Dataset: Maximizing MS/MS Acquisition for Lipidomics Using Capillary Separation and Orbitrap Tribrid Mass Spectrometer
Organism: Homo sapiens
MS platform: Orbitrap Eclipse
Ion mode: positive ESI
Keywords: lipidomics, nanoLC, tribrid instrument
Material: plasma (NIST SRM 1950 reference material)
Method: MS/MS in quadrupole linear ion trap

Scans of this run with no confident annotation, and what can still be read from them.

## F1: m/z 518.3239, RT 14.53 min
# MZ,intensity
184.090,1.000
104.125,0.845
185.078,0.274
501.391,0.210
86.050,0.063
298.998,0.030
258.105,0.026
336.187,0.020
Ion formula C26H49NO7P+; adduct and structure open. This scan alone may not settle the call.

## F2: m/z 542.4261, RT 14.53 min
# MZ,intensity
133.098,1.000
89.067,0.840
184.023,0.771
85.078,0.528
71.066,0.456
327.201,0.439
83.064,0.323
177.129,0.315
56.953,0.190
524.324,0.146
Tentative composition C27H60NO9+. This scan alone may not settle the call.

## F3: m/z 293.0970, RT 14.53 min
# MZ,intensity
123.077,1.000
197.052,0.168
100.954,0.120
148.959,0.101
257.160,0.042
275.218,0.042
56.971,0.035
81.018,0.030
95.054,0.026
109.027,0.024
Ion formula C19H14FO2+; adduct and structure open. This scan alone may not settle the call. Some main peaks are unassigned, so the spectrum may be mixed.

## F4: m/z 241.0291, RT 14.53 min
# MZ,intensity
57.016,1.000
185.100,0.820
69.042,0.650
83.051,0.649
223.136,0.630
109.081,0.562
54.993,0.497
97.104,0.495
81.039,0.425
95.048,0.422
Unknown.

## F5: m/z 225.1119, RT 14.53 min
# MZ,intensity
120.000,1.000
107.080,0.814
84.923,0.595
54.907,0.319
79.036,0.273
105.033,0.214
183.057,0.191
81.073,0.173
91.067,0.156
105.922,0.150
Ion formula C12H17O4+; adduct and structure open. This scan alone may not settle the call. Some main peaks are unassigned, so the spectrum may be mixed.

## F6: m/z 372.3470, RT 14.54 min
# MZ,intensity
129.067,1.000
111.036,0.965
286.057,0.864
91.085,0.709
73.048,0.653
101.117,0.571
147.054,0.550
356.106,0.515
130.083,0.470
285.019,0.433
Tentative composition C22H46NO3+. Some main peaks are unassigned, so the spectrum may be mixed.

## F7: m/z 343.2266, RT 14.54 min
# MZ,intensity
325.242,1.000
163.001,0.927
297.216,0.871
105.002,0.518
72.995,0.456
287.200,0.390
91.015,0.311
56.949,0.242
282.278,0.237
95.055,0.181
Tentative composition C22H31O3+. Some main peaks are unassigned, so the spectrum may be mixed.

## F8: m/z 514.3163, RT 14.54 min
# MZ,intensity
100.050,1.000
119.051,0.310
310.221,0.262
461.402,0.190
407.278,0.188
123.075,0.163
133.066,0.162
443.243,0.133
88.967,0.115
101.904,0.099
No confident match or formula.

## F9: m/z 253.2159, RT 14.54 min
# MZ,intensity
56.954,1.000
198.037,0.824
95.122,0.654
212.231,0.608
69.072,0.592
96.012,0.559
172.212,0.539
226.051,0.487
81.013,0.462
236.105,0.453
No confident match or formula.

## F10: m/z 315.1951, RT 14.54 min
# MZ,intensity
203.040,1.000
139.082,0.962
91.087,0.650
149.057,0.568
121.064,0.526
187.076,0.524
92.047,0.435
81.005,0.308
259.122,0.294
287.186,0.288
Unassigned.

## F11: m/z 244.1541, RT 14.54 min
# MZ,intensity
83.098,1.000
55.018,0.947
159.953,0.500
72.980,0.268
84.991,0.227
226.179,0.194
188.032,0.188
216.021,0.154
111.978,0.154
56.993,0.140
Tentative composition C12H22NO4+. Some main peaks are unassigned, so the spectrum may be mixed.

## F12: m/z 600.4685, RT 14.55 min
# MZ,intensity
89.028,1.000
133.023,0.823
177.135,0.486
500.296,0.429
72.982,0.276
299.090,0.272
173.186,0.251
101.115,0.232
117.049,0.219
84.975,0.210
Tentative composition C30H66NO10+. Some main peaks are unassigned, so the spectrum may be mixed.

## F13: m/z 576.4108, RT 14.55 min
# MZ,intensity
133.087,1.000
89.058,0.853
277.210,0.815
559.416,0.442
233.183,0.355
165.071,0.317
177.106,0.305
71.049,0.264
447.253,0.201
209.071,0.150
Tentative composition C30H58NO9+. Some main peaks are unassigned, so the spectrum may be mixed.

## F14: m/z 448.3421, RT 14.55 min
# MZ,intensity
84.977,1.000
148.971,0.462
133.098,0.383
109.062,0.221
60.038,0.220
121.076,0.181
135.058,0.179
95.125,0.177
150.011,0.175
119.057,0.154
Tentative composition C27H46NO4+. This scan alone may not settle the call.

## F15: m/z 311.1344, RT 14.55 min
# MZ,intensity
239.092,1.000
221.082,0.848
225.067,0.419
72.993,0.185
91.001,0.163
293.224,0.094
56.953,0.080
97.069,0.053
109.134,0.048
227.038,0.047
Likely siloxane background ion. This scan alone may not settle the call.

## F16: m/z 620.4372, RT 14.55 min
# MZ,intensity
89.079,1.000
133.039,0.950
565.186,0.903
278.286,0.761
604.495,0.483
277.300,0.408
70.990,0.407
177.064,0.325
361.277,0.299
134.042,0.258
Ion formula C32H62NO10+; adduct and structure open. This scan alone may not settle the call. Some main peaks are unassigned, so the spectrum may be mixed.

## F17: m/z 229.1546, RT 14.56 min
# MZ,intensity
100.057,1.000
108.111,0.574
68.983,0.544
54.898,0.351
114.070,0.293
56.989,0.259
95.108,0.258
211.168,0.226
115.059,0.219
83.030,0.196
Tentative composition C11H21N2O3+. This scan alone may not settle the call.

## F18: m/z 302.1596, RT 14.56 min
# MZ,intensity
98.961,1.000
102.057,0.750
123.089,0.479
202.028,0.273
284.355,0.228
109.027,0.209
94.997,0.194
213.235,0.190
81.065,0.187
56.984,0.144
Ion formula C14H24NO6+; adduct and structure open. This scan alone may not settle the call. Some main peaks are unassigned, so the spectrum may be mixed.

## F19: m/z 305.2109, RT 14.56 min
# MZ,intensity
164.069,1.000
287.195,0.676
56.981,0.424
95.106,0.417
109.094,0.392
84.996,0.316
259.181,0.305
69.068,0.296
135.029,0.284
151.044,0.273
Tentative composition C19H29O3+. Some main peaks are unassigned, so the spectrum may be mixed.

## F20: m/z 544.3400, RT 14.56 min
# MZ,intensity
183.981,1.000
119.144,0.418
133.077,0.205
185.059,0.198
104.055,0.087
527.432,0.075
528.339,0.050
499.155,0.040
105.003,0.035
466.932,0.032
Tentative composition C28H51NO7P+. This scan alone may not settle the call.

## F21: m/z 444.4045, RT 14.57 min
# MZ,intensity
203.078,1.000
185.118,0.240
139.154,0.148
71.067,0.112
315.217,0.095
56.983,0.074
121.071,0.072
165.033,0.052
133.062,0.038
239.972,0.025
Tentative composition C26H54NO4+. Some main peaks are unassigned, so the spectrum may be mixed.

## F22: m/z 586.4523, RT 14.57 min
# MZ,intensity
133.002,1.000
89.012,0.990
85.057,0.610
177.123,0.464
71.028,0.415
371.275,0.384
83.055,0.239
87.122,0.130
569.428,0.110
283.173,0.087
Ion formula C29H64NO10+; adduct and structure open. This scan alone may not settle the call.

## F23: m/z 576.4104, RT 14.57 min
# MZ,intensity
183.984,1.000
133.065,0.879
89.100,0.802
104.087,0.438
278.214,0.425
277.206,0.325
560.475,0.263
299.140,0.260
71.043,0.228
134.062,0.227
Tentative composition C30H58NO9+. This scan alone may not settle the call. Some main peaks are unassigned, so the spectrum may be mixed.

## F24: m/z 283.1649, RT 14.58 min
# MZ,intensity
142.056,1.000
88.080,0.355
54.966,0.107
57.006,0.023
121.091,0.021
Tentative composition C14H23N2O4+. This scan alone may not settle the call. Some main peaks are unassigned, so the spectrum may be mixed.

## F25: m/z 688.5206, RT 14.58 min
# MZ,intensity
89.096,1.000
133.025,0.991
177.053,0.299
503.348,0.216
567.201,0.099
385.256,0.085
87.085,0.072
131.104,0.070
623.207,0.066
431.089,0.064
Tentative composition C34H74NO12+. This scan alone may not settle the call.

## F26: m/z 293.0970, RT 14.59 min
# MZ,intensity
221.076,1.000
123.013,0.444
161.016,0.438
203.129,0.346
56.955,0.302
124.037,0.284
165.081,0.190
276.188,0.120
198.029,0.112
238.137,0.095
Ion formula C19H14FO2+; adduct and structure open. This scan alone may not settle the call. Some main peaks are unassigned, so the spectrum may be mixed.

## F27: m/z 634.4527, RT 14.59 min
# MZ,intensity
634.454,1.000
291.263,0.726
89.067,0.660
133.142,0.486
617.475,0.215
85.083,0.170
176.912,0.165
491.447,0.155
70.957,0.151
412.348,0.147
Ion formula C33H64NO10+; adduct and structure open. This scan alone may not settle the call.

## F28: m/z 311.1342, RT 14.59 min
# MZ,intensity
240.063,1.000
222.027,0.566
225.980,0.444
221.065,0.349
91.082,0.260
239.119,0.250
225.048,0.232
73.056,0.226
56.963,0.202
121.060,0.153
Likely siloxane background ion. This scan alone may not settle the call.

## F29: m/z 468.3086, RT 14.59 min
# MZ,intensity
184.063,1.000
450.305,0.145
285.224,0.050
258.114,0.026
Ion formula C22H47NO7P+; adduct and structure open. This scan alone may not settle the call.

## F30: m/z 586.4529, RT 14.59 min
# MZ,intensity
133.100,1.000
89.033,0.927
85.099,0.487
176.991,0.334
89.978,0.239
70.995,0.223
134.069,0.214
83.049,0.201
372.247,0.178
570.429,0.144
Ion formula C29H64NO10+; adduct and structure open. This scan alone may not settle the call. Some main peaks are unassigned, so the spectrum may be mixed.

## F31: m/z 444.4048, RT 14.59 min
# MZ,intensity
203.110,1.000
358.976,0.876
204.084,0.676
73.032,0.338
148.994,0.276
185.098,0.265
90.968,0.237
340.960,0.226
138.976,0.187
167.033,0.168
Ion formula C26H54NO4+; adduct and structure open. This scan alone may not settle the call. Some main peaks are unassigned, so the spectrum may be mixed.

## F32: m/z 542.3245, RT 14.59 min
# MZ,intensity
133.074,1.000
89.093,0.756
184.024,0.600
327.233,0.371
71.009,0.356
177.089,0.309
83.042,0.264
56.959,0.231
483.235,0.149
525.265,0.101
Ion formula C28H49NO7P+; adduct and structure open. This scan alone may not settle the call.

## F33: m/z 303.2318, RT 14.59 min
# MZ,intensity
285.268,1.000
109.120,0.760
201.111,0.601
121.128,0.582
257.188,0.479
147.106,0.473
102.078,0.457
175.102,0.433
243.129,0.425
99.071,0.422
Tentative composition C20H31O2+. Some main peaks are unassigned, so the spectrum may be mixed.

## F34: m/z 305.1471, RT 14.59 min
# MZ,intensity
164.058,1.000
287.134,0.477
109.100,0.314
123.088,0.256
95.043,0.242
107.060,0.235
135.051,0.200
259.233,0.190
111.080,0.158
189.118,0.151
Tentative composition C14H22N2NaO4+. This ion alone may not settle the call.
